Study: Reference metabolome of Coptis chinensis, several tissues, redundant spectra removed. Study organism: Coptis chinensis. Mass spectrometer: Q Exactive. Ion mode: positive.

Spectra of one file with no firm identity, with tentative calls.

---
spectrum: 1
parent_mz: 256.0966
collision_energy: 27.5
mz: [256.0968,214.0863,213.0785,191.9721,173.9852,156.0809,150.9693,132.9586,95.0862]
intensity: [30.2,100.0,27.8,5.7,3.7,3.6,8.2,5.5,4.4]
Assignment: C15H14NO3+; most likely C15H13NO3 as [M+H]+. No structure assigned.
Possible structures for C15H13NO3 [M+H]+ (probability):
- 2-acetyl-1,6-dimethylchromeno[2,3-b]pyrrol-4-one, CC(=O)c1cc2c(=O)c3cc(C)ccc3oc2n1C (7%)
- (1-methyl-2-oxo-3H-benzo[g]indol-5-yl) acetate, CC(=O)Oc1cc2c(c3ccccc13)N(C)C(=O)C2 (3%)
- (1-methyl-2-oxo-5H-indeno[1,2-b]pyridin-3-yl) acetate, CC(=O)Oc1cc2c(n(C)c1=O)-c1ccccc1C2 (3%)
- none of these (87%)
Peaks:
- 213.0785 C13H11NO2+•
- 214.0863 C13H12NO2+ (C2H2O lost)
- 256.0968 precursor

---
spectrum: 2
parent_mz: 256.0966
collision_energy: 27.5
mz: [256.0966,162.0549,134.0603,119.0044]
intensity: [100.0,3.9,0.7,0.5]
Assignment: Best ion formula, uncertain: C15H14NO3+.
Peaks:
- 134.0603 C8H8NO+
- 162.0549 C9H8NO2+ (C6H6O lost)
- 256.0966 precursor

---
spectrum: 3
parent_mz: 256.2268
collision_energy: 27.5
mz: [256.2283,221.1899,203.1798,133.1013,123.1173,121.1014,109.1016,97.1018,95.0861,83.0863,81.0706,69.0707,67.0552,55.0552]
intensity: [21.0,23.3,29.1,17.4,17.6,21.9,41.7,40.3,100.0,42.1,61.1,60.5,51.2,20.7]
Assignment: C15H30NO2+; most likely C15H26O2 as [M+NH4]+. No structure assigned.
Peaks:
- 55.0552 C4H7+
- 67.0552 C5H7+
- 69.0707 C5H9+
- 81.0706 C6H9+
- 83.0863 C6H11+
- 95.0861 C7H11+
- 97.1018 C7H13+
- 109.1016 C8H13+
- 121.1014 C9H13+
- 123.1173 C9H15+
- 133.1013 C10H13+
- 203.1798 C15H23+ (2 H2O + NH3 lost)
- 221.1899 C15H25O+ (H2O + NH3 lost)
- 256.2283 precursor

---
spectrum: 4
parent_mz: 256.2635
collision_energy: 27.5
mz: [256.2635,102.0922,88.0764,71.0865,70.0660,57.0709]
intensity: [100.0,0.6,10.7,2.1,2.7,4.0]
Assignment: [M+H]+ of C16H33NO; probably 4-Dodecylmorpholine, CCCCCCCCCCCCN1CCOCC1 or a near isomer. Class: Organonitrogen compounds.
Possible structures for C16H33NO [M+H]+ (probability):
- 4-Dodecylmorpholine, CCCCCCCCCCCCN1CCOCC1 (89%)
- none of these (11%)
Peaks:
- 57.0709 C4H9+
- 70.0660 C4H8N+
- 71.0865 C5H11+
- 88.0764 C4H10NO+
- 102.0922 C5H12NO+
- 256.2635 precursor

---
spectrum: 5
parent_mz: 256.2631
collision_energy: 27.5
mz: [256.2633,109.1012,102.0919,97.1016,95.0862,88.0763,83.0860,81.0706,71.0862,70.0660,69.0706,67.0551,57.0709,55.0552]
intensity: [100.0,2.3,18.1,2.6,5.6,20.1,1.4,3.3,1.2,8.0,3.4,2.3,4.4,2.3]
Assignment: Tentatively 4-Dodecylmorpholine, CCCCCCCCCCCCN1CCOCC1 or a related isomer (C16H33NO, [M+H]+). Class: Organonitrogen compounds.
Possible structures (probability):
- 4-Dodecylmorpholine, CCCCCCCCCCCCN1CCOCC1 as [M+H]+ (56%)
- Lauryldiethanolamine, CCCCCCCCCCCCN(CCO)CCO as [M+H-H2O]+ (13%)
- none of these (31%)
Peaks:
- 55.0552 C4H7+
- 57.0709 C4H9+
- 67.0551 C5H7+
- 69.0706 C5H9+
- 70.0660 C4H8N+
- 71.0862 C5H11+
- 81.0706 C6H9+
- 83.0860 C6H11+
- 88.0763 C4H10NO+
- 95.0862 C7H11+
- 97.1016 C7H13+
- 102.0919 C5H12NO+
- 109.1012 C8H13+
- 256.2633 precursor

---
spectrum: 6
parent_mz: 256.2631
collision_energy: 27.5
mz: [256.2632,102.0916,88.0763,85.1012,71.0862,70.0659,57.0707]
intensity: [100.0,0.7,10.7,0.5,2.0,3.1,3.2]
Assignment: Tentatively 4-Dodecylmorpholine, CCCCCCCCCCCCN1CCOCC1 or a related isomer (C16H33NO, [M+H]+). Class: Organonitrogen compounds.
Possible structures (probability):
- 4-Dodecylmorpholine, CCCCCCCCCCCCN1CCOCC1 as [M+H]+ (59%)
- Lauryldiethanolamine, CCCCCCCCCCCCN(CCO)CCO as [M+H-H2O]+ (13%)
- none of these (28%)
Peaks:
- 57.0707 C4H9+
- 70.0659 C4H8N+
- 71.0862 C5H11+
- 85.1012 C6H13+
- 88.0763 C4H10NO+
- 102.0916 C5H12NO+
- 256.2632 precursor

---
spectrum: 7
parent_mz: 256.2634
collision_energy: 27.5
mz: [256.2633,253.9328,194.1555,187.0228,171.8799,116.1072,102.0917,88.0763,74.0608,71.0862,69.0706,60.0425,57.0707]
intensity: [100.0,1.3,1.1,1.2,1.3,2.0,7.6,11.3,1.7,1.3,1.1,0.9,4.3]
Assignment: [M+H]+ of C16H33NO; probably Palmitamide, CCCCCCCCCCCCCCCC(N)=O or a near isomer. Class: Fatty Acyls.
Possible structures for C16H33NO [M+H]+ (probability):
- Palmitamide, CCCCCCCCCCCCCCCC(N)=O (85%)
- none of these (15%)
Peaks:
- 57.0707 C4H9+
- 69.0706 C5H9+
- 71.0862 C5H11+
- 74.0608 C3H8NO+
- 88.0763 C4H10NO+
- 102.0917 C5H12NO+
- 116.1072 C6H14NO+
- 256.2633 precursor

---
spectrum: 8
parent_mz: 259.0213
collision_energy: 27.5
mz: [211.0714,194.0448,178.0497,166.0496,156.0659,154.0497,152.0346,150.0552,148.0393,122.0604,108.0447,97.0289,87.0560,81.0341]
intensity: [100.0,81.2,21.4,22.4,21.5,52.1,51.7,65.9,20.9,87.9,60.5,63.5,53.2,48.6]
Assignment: Fragments with one fitting formula: 108.0447 C6H6NO+, 97.0289 C5H5O2+, 81.0341 C5H5O+.

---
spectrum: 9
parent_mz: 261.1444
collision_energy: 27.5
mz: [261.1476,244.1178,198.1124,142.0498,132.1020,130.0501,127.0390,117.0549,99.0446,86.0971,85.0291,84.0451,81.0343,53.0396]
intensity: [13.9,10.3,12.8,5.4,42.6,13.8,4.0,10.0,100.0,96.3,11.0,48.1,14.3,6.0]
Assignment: Tentatively gamma-Glutamylleucine, CC(C)CC(NC(=O)CCC(N)C(=O)O)C(=O)O or a related isomer (C11H20N2O5, [M+H]+). Class: Carboxylic acids and derivatives.
Possible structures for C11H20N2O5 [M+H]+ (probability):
- gamma-Glutamylleucine, CC(C)CC(NC(=O)CCC(N)C(=O)O)C(=O)O (11%)
- none of these (89%)
Peaks:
- 53.0396 C4H5+
- 81.0343 C5H5O+
- 84.0451 C4H6NO+
- 85.0291 C4H5O2+
- 86.0971 C5H12N+
- 99.0446 C5H7O2+
- 117.0549 C5H9O3+
- 127.0390 C6H7O3+
- 130.0501 C5H8NO3+
- 132.1020 C6H14NO2+
- 142.0498 C6H8NO3+
- 198.1124 C10H16NO3+ (CH5NO2 lost)
- 244.1178 C11H18NO5+ (NH3 lost)
- 261.1476 precursor

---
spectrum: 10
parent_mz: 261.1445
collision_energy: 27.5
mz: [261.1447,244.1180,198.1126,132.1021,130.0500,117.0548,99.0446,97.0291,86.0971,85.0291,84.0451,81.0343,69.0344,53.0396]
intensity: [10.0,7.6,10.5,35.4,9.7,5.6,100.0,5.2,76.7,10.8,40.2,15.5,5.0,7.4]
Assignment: Tentatively gamma-Glutamylleucine, CC(C)CC(NC(=O)CCC(N)C(=O)O)C(=O)O or a related isomer (C11H20N2O5, [M+H]+). Class: Carboxylic acids and derivatives.
Possible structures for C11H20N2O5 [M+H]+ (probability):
- gamma-Glutamylleucine, CC(C)CC(NC(=O)CCC(N)C(=O)O)C(=O)O (11%)
- none of these (89%)
Peaks:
- 69.0344 C4H5O+
- 81.0343 C5H5O+
- 84.0451 C4H6NO+
- 85.0291 C4H5O2+
- 86.0971 C5H12N+
- 97.0291 C5H5O2+
- 99.0446 C5H7O2+
- 117.0548 C5H9O3+
- 130.0500 C5H8NO3+
- 132.1021 C6H14NO2+
- 198.1126 C10H16NO3+ (CH5NO2 lost)
- 244.1180 C11H18NO5+ (NH3 lost)
- 261.1447 precursor

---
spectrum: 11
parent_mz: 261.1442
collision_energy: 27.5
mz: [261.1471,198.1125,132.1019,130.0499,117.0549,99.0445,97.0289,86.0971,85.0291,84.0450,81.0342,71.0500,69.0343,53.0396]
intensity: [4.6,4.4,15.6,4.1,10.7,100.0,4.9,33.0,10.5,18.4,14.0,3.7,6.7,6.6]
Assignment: Tentatively gamma-Glutamylleucine, CC(C)CC(NC(=O)CCC(N)C(=O)O)C(=O)O or a related isomer (C11H20N2O5, [M+H]+). Class: Carboxylic acids and derivatives.
Possible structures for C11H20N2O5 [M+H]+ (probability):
- gamma-Glutamylleucine, CC(C)CC(NC(=O)CCC(N)C(=O)O)C(=O)O (11%)
- none of these (89%)
Peaks:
- 53.0396 C4H5+
- 69.0343 C4H5O+
- 81.0342 C5H5O+
- 84.0450 C4H6NO+
- 85.0291 C4H5O2+
- 86.0971 C5H12N+
- 97.0289 C5H5O2+
- 99.0445 C5H7O2+
- 117.0549 C5H9O3+
- 130.0499 C5H8NO3+
- 132.1019 C6H14NO2+
- 198.1125 C10H16NO3+ (CH5NO2 lost)
- 261.1471 precursor

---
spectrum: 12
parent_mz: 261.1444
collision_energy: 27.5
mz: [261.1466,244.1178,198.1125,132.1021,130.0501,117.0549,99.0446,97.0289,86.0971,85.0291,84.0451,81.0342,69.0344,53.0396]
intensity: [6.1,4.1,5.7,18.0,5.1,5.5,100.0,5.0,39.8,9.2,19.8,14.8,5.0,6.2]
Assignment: Tentatively gamma-Glutamylleucine, CC(C)CC(NC(=O)CCC(N)C(=O)O)C(=O)O or a related isomer (C11H20N2O5, [M+H]+). Class: Carboxylic acids and derivatives.
Possible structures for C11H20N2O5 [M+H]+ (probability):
- gamma-Glutamylleucine, CC(C)CC(NC(=O)CCC(N)C(=O)O)C(=O)O (11%)
- none of these (89%)
Peaks:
- 53.0396 C4H5+
- 69.0344 C4H5O+
- 81.0342 C5H5O+
- 84.0451 C4H6NO+
- 85.0291 C4H5O2+
- 86.0971 C5H12N+
- 97.0289 C5H5O2+
- 99.0446 C5H7O2+
- 117.0549 C5H9O3+
- 130.0501 C5H8NO3+
- 132.1021 C6H14NO2+
- 198.1125 C10H16NO3+ (CH5NO2 lost)
- 244.1178 C11H18NO5+ (NH3 lost)
- 261.1466 precursor

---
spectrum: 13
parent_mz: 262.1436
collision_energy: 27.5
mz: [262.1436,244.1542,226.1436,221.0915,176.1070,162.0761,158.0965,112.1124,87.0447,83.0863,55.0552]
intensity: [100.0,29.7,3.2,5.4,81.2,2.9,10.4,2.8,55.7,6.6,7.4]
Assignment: Best ion formula, uncertain: C15H20NO3+.
Peaks:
- 55.0552 C4H7+
- 83.0863 C6H11+
- 87.0447 C4H7O2+
- 158.0965 C11H12N+
- 176.1070 C11H14NO+ (C4H6O2 lost)
- 262.1436 precursor

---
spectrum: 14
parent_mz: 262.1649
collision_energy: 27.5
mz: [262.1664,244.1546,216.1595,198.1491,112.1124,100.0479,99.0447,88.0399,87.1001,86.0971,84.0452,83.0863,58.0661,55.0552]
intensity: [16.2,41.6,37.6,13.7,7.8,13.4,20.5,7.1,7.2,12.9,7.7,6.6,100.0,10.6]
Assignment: C12H24NO5+; most likely C12H23NO5 as [M+H]+. No structure assigned.
Peaks:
- 55.0552 C4H7+
- 58.0661 C3H8N+
- 83.0863 C6H11+
- 84.0452 C4H6NO+
- 86.0971 C5H12N+
- 88.0399 C3H6NO2+
- 99.0447 C5H7O2+
- 112.1124 C7H14N+
- 198.1491 C11H20NO2+ (CH2O2 + H2O lost)
- 216.1595 C11H22NO3+ (CH2O2 lost)
- 244.1546 C12H22NO4+ (H2O lost)
- 262.1664 precursor

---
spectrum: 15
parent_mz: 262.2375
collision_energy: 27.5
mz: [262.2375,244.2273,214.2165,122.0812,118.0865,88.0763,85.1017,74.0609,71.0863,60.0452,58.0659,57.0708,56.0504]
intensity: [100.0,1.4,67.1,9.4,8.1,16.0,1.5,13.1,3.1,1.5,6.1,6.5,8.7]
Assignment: Tentatively N,N-bis(2-hydroxyethyl)decan-1-amine oxide, CCCCCCCCCC[N+]([O-])(CCO)CCO or a related isomer (C14H31NO3, [M+H]+).
Possible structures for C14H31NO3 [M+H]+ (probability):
- N,N-bis(2-hydroxyethyl)decan-1-amine oxide, CCCCCCCCCC[N+]([O-])(CCO)CCO (65%)
- none of these (35%)
Peaks:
- 56.0504 C3H6N+
- 57.0708 C4H9+
- 58.0659 C3H8N+
- 71.0863 C5H11+
- 74.0609 C3H8NO+
- 88.0763 C4H10NO+
- 118.0865 C5H12NO2+
- 122.0812 C4H12NO3+
- 214.2165 C13H28NO+ (CH4O2 lost)
- 262.2375 precursor
